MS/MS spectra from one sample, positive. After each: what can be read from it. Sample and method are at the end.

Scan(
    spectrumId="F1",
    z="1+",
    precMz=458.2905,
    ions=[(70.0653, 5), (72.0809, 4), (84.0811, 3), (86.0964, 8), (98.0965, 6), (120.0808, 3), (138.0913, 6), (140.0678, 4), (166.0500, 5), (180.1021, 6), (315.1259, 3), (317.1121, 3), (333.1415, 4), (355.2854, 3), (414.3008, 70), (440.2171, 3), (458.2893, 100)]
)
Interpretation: Mass differences fit CO2 to 414.3008. Ranked ion formulas (unconfirmed): C27H40NO5+, score 0.56. If C27H40NO5+: fragment formulas: 414.3008 C26H40NO3+, 180.1021 C10H14NO2+, 166.0500 C8H8NO3+, 138.0913 C8H12NO+, 120.0808 C8H10N+, 98.0965 C6H12N+, 86.0964 C5H12N+, 84.0811 C5H10N+, 72.0809 C4H10N+, 70.0653 C4H8N+. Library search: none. Observed at 195 s.

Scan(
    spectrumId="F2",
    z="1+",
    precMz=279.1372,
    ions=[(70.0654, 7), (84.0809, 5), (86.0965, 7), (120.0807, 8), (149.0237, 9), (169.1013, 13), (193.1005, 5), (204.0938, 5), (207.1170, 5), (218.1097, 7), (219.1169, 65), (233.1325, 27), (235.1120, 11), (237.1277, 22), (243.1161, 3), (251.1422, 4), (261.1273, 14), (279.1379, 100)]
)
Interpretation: Mass differences fit H2O to 261.1273, C2H2O to 237.1277, CH2O2 to 233.1325, C2H4O2 to 219.1169. By mass alone: 169.1013 C13H13+, 120.0807 C8H10N+, 86.0965 C5H12N+, 84.0809 C5H10N+, 70.0654 C4H8N+. Ranked ion formulas (unconfirmed): C11H23N2O4S+, score 0.25. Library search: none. Observed at 187 s.

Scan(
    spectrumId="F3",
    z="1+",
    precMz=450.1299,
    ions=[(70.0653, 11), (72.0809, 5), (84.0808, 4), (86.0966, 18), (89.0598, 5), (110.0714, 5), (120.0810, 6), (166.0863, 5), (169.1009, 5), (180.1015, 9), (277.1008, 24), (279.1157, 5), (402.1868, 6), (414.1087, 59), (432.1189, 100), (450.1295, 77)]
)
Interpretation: Mass differences fit H2O to 432.1189, 2 H2O to 414.1087. Ranked ion formulas (unconfirmed): C23H20N3O7+, score 0.74. If right, neutral C23H19N3O7, [M+H]+. If C23H20N3O7+: fragment formulas: 432.1189 C23H18N3O6+, 414.1087 C23H16N3O5+, 277.1008 C22H13+, 169.1009 C13H13+, 166.0863 C9H12NO2+, 120.0810 C8H10N+, 110.0714 C5H8N3+, 89.0598 C4H9O2+, 84.0808 C5H10N+, 72.0809 C4H10N+, 70.0653 C4H8N+. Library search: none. Observed at 188 s.

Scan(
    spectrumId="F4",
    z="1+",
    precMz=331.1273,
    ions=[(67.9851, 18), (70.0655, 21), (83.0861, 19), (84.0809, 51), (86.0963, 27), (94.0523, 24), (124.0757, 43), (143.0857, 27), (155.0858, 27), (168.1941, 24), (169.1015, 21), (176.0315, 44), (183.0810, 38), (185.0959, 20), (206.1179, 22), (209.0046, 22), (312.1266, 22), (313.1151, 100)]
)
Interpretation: By mass alone: 169.1015 C13H13+, 155.0858 C12H11+, 143.0857 C11H11+, 124.0757 C7H10NO+, 86.0963 C5H12N+, 84.0809 C5H10N+, 83.0861 C6H11+, 70.0655 C4H8N+. Often a marker: 86.0963 (leucine or isoleucine immonium), 84.0809 (lysine or pipecolate immonium), 70.0655 (proline immonium); isomers are possible. Formula: undetermined. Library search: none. Observed at 191 s.

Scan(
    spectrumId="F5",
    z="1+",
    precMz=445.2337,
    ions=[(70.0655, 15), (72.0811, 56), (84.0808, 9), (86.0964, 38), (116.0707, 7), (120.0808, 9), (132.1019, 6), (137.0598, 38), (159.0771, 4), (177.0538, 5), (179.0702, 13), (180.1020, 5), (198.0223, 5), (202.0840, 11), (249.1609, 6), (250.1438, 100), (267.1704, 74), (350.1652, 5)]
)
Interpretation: Tentatively JBIR-94, COc1cc(CCC(=O)NCCCCNC(=O)CCc2ccc(O)c(OC)c2)ccc1O (C24H32N2O6, [M+H]+). Class: Phenols. (p = 0.66). Observed at 187 s.
Possible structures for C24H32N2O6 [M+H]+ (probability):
  66% JBIR-94, COc1cc(CCC(=O)NCCCCNC(=O)CCc2ccc(O)c(OC)c2)ccc1O
  34% other
Assigned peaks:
  70.0655 C4H8N+
  72.0811 C4H10N+
  84.0808 C5H10N+
  86.0964 C5H12N+
  116.0707 C5H10NO2+
  120.0808 C8H10N+
  132.1019 C6H14NO2+
  137.0598 C8H9O2+
  159.0771 C6H11N2O3+
  177.0538 C10H9O3+
  179.0702 C10H11O3+
  180.1020 C10H14NO2+
  249.1609 C14H21N2O2+
  250.1438 C14H20NO3+
  267.1704 C14H23N2O3+

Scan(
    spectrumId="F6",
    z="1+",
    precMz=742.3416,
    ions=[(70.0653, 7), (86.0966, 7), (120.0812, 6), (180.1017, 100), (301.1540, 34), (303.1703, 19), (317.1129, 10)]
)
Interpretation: By mass alone: 120.0812 C8H10N+, 86.0966 C5H12N+, 70.0653 C4H8N+. Formula: undetermined. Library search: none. Observed at 196 s.

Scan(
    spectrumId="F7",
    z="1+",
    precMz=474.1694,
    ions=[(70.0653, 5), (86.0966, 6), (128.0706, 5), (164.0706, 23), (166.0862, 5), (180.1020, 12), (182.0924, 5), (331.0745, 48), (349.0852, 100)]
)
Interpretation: By mass alone: 128.0706 C6H10NO2+, 86.0966 C5H12N+. Ranked ion formulas (unconfirmed): C23H28N3O6S+, score 0.48. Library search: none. Observed at 196 s.

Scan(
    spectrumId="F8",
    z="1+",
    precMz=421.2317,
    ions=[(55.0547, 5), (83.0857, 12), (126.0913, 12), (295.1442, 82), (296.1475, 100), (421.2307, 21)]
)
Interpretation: By mass alone: 126.0913 C7H12NO+, 83.0857 C6H11+. Formula: undetermined. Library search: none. Observed at 202 s.

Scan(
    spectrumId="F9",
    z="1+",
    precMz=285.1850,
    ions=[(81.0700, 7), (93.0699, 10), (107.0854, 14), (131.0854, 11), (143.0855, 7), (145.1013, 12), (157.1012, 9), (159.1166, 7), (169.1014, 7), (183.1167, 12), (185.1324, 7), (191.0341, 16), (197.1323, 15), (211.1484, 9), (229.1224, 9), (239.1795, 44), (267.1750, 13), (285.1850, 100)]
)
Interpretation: Mass differences fit H2O to 267.1750, CH2O2 to 239.1795, C4H8 to 229.1224. By mass alone: 169.1014 C13H13+, 159.1166 C12H15+, 157.1012 C12H13+, 145.1013 C11H13+, 143.0855 C11H11+, 131.0854 C10H11+, 107.0854 C8H11+, 93.0699 C7H9+, 81.0700 C6H9+. Formula: undetermined. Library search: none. Observed at 189 s.

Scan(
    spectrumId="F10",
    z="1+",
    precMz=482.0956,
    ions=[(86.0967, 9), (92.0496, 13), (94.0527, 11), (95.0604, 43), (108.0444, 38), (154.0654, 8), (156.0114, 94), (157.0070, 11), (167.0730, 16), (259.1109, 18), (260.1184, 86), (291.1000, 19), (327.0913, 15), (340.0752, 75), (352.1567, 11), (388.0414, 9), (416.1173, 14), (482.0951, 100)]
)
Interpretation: C22H20N5O4S2+; most likely C22H19N5O4S2 as [M+H]+. No structure assigned. (p = 0.80). Observed at 190 s.
Assigned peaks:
  92.0496 C6H6N+
  94.0527 C5H6N2+•
  95.0604 C5H7N2+
  108.0444 C6H6NO+
  156.0114 C6H6NO2S+
  157.0070 C5H5N2O2S+
  327.0913 C16H15N4O2S+
  340.0752 C17H14N3O3S+
  388.0414 C17H14N3O4S2+
  416.1173 C22H18N5O2S+
  482.0951 C22H20N5O4S2+ precursor

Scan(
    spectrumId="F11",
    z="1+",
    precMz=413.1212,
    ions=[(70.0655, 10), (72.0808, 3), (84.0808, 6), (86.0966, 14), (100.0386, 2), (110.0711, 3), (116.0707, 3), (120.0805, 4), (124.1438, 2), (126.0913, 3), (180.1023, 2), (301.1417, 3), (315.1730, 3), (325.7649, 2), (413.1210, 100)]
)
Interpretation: By mass alone: 126.0913 C7H12NO+, 120.0805 C8H10N+, 116.0707 C5H10NO2+, 110.0711 C5H8N3+, 86.0966 C5H12N+, 84.0808 C5H10N+, 72.0808 C4H10N+, 70.0655 C4H8N+. Often a marker: 120.0805 (phenylalanine immonium), 110.0711 (histidine immonium), 86.0966 (leucine or isoleucine immonium); isomers are possible. Formula: undetermined. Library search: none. Observed at 192 s.

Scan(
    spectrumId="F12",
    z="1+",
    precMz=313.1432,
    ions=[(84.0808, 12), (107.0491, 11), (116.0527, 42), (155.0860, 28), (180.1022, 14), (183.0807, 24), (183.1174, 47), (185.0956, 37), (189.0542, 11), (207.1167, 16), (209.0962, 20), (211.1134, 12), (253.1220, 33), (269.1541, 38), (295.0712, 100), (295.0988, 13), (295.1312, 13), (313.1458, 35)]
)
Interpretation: Mass differences fit CO2 to 269.1541, C2H4O2 to 253.1220. By mass alone: 155.0860 C12H11+, 107.0491 C7H7O+, 84.0808 C5H10N+. Formula: undetermined. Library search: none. Observed at 193 s.

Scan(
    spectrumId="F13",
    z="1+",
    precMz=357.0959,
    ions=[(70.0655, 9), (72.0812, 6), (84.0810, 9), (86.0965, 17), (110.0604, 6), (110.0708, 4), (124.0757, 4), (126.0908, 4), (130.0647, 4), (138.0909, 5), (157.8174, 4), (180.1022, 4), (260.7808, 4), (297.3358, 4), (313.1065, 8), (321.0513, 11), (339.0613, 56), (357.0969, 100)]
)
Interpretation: Mass differences fit CO2 to 313.1065. By mass alone: 130.0647 C9H8N+, 124.0757 C7H10NO+, 110.0708 C5H8N3+, 110.0604 C6H8NO+, 86.0965 C5H12N+, 84.0810 C5H10N+, 72.0812 C4H10N+, 70.0655 C4H8N+. Often a marker: 86.0965 (leucine or isoleucine immonium), 84.0810 (lysine or pipecolate immonium), 70.0655 (proline immonium); isomers are possible. Ranked ion formulas (unconfirmed): C11H21N2O9S+, score 0.09. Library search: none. Observed at 184 s.

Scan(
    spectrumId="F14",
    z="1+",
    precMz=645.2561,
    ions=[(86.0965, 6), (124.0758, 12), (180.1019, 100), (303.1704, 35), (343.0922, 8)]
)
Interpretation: By mass alone: 124.0758 C7H10NO+, 86.0965 C5H12N+. Formula: undetermined. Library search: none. Observed at 190 s.

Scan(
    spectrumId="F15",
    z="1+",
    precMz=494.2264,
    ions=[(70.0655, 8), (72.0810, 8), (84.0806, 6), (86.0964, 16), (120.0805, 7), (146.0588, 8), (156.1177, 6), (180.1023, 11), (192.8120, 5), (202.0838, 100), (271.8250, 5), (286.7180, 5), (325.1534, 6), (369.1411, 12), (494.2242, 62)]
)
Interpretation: By mass alone: 120.0805 C8H10N+, 86.0964 C5H12N+, 84.0806 C5H10N+, 72.0810 C4H10N+, 70.0655 C4H8N+. Often a marker: 86.0964 (leucine or isoleucine immonium); isomers are possible. Formula: undetermined. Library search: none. Observed at 204 s.

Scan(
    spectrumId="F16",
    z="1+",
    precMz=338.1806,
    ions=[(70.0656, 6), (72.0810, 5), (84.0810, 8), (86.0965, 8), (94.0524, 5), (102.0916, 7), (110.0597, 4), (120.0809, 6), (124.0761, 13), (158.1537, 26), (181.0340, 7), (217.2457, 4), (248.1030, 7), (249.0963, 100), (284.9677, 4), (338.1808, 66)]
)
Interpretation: By mass alone: 158.1537 C9H20NO+, 124.0761 C7H10NO+, 120.0809 C8H10N+, 102.0916 C5H12NO+, 86.0965 C5H12N+, 84.0810 C5H10N+, 70.0656 C4H8N+. Formula: undetermined. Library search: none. Observed at 194 s.

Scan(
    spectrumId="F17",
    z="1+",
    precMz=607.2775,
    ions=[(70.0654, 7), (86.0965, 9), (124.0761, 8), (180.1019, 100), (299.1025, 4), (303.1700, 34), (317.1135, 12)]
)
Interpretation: By mass alone: 124.0761 C7H10NO+, 86.0965 C5H12N+, 70.0654 C4H8N+. Ranked ion formulas (unconfirmed): C35H40N2NaO6+, score 0.11. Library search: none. Observed at 200 s.

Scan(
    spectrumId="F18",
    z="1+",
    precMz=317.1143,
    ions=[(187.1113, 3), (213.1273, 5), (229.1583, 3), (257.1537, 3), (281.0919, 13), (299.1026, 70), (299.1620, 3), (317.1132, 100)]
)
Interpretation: C16H17N2O5+; most likely C16H16N2O5 as [M+H]+. No structure assigned. (p = 0.71). Observed at 185 s.
Assigned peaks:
  187.1113 C13H15O+
  213.1273 C15H17O+
  281.0919 C16H13N2O3+
  299.1026 C16H15N2O4+
  317.1132 C16H17N2O5+ precursor

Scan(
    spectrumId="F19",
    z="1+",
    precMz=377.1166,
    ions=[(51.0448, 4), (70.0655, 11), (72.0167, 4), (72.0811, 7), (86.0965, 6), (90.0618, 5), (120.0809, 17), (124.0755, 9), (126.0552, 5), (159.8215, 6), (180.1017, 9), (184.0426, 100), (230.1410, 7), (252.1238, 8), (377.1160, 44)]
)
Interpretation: Ranked ion formulas (unconfirmed): C18H21N2O5S+, score 0.80. If right, neutral C18H20N2O5S, [M+H]+. If C18H21N2O5S+: main product ions: 252.1238 C13H18NO4+, 184.0426 C8H10NO2S+, 180.1017 C10H14NO2+, 126.0552 C6H8NO2+, 124.0755 C7H10NO+, 120.0809 C8H10N+, 86.0965 C5H12N+, 72.0811 C4H10N+, 70.0655 C4H8N+. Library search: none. Observed at 198 s.

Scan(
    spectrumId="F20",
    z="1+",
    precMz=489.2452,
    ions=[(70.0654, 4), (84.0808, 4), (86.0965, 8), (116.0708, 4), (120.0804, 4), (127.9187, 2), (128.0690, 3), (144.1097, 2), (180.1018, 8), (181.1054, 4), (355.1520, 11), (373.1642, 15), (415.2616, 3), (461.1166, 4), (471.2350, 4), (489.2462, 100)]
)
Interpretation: Mass differences fit H2O to 471.2350. By mass alone: 120.0804 C8H10N+, 116.0708 C5H10NO2+, 86.0965 C5H12N+, 84.0808 C5H10N+, 70.0654 C4H8N+. Often a marker: 120.0804 (phenylalanine immonium), 86.0965 (leucine or isoleucine immonium), 84.0808 (lysine or pipecolate immonium); isomers are possible. Formula: undetermined. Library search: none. Observed at 199 s.

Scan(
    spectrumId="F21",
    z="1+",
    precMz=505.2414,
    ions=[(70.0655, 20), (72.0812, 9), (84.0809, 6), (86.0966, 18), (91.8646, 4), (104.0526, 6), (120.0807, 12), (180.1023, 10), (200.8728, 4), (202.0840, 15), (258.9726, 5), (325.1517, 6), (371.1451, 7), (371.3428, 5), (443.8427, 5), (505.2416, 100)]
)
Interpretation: By mass alone: 120.0807 C8H10N+, 86.0966 C5H12N+, 84.0809 C5H10N+, 72.0812 C4H10N+, 70.0655 C4H8N+. Often a marker: 120.0807 (phenylalanine immonium), 86.0966 (leucine or isoleucine immonium), 84.0809 (lysine or pipecolate immonium); isomers are possible. Formula: undetermined. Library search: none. Observed at 191 s.

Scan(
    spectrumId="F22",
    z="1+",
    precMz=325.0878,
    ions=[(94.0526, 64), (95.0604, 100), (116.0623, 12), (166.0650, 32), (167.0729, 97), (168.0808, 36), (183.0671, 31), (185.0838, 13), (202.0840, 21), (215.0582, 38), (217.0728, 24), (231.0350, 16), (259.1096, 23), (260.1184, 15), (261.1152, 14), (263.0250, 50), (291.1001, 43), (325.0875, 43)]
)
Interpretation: Mass differences fit H2S to 291.1001. By mass alone: 95.0604 C5H7N2+. Formula: undetermined. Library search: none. Observed at 185 s.

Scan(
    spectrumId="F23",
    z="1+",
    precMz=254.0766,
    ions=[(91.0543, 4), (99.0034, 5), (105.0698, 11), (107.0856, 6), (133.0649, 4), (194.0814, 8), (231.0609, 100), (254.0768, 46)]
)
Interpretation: Formula: undetermined. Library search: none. Observed at 201 s.

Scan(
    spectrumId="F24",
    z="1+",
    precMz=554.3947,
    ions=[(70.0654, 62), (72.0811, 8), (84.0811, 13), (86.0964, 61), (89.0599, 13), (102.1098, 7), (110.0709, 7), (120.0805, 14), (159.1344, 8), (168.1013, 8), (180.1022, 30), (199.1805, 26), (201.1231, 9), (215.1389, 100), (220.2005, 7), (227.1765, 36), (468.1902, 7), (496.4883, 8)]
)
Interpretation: By mass alone: 120.0805 C8H10N+, 110.0709 C5H8N3+, 89.0599 C4H9O2+, 86.0964 C5H12N+, 84.0811 C5H10N+, 72.0811 C4H10N+, 70.0654 C4H8N+. Often a marker: 86.0964 (leucine or isoleucine immonium), 70.0654 (proline immonium); isomers are possible. Ranked ion formulas (unconfirmed): C33H52N3O4+, score 0.24. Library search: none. Observed at 200 s.

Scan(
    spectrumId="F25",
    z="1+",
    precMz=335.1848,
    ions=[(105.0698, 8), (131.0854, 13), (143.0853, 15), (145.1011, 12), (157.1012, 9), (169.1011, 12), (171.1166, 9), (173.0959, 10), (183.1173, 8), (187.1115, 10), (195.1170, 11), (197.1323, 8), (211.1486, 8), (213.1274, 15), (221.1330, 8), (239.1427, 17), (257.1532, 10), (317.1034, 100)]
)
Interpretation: C19H27O5+; most likely C19H26O5 as [M+H]+. No structure assigned. Observed at 193 s.

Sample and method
Species: Homo sapiens
MS platform: Q Exactive
Treatment: Rox diet
Material: feces
Clinical group: rheumatoid arthritis
Time: 14 days before diet
Title: Pilot Data - Human Rheumatoid arthritis
